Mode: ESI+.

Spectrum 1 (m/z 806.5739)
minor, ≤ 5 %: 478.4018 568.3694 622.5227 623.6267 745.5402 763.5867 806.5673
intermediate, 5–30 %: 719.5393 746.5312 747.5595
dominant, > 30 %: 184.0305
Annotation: Ion C46H81NO8P+, likely [M+H]+ of C46H80NO8P; structure open. Likely class: Glycerophospholipids. Eluted at 18.3 min.

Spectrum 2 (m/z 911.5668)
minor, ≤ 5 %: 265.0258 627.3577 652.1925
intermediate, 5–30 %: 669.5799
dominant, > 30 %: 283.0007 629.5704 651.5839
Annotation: Ion C47H85NaO13P+, likely [M+Na]+ of C47H85O13P; structure open. A better scan would help confirm this. Eluted at 18.1 min.

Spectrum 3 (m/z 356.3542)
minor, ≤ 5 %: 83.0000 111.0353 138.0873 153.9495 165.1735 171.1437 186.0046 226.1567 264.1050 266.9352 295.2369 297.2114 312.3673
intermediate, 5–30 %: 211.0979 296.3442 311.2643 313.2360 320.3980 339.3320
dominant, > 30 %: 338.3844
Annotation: Composition C22H46NO2+; not identified further. Some main peaks are unassigned, so the spectrum may be mixed. Eluted at 18.2 min.

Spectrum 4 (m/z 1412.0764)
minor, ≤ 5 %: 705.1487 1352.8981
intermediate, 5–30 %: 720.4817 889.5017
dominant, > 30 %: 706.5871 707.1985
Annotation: Ion formula probably C76H153N2O16P2+. Another ion of the same compound would help confirm this. Some main peaks are unassigned, so the spectrum may be mixed. Eluted at 18.4 min.

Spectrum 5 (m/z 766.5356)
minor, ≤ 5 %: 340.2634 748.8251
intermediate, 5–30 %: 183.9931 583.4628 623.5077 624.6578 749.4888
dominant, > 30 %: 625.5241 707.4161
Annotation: Ion formula probably C43H75NO8P+. What was isolated is the M+2 isotope of that ion. Eluted at 18.3 min.

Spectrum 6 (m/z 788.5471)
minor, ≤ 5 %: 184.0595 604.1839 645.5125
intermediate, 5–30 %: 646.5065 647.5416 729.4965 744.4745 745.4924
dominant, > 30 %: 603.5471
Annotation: Fragments: 647.5416 C37H76O6P+, 646.5065 C39H68NO6+. Ion C42H79NO10P+, likely [M+H]+ of C42H78NO10P; structure open. Likely class: Glycerophospholipids. Eluted at 18.2 min.

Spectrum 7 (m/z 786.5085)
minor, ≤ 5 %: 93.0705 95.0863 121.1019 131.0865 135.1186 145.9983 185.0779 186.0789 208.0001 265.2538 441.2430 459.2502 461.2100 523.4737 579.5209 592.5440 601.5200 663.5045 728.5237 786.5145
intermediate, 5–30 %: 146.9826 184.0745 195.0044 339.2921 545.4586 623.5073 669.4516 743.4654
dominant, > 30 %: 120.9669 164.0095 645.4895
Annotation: Mass differences fit C2H8NO4P to 645.4895. Fragments: 743.4654 C41H69NaO8P+, 623.5073 C41H67O4+, 339.2921 C21H39O3+, 164.0095 C2H8NNaO4P+. Ion formula probably C43H74NNaO8P+. Likely class: Glycerophospholipids. Eluted at 18.3 min.

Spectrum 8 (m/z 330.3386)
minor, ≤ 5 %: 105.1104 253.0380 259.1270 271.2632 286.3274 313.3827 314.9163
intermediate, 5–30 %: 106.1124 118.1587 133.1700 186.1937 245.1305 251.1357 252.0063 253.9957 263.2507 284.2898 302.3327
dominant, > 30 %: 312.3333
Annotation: Ion formula probably C20H44NO2+. Some main peaks are unassigned, so the spectrum may be mixed. Eluted at 18.3 min.

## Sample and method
Organism or sample type: Homo sapiens
Acquired on: LTQ Orbitrap Velos
Treatment: viral protein NSP12 plasmid
Time: 48 h
Strain: HEK293T
Material: cells
Study: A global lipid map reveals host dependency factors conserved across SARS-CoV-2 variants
